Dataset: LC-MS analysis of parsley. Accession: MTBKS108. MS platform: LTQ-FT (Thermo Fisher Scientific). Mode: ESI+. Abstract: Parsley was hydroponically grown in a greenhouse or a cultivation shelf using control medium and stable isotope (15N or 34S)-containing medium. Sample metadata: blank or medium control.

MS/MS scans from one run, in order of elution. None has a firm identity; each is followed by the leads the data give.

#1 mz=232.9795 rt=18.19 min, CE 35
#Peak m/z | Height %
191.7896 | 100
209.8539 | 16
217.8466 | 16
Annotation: Reads as inorganic or metal-containing ion. A better scan would help confirm this. Estimated probability 0.78.

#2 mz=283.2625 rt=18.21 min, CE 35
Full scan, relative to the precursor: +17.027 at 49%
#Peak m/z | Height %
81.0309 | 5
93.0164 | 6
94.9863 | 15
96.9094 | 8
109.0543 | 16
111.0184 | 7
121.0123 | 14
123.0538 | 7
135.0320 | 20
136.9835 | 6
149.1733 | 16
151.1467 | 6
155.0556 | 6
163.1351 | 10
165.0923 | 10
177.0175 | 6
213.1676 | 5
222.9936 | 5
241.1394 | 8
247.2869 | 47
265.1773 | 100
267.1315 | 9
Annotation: Best ion formula, uncertain: C18H35O2+. Some main peaks are unassigned, so the spectrum may be mixed.

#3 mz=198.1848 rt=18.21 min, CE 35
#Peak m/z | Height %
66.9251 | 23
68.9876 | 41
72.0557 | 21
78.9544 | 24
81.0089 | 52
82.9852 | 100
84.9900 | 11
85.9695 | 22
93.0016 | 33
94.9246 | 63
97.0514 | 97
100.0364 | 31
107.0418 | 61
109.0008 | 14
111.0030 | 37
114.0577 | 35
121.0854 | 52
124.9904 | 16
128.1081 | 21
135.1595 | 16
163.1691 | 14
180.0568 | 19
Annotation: Unassigned.
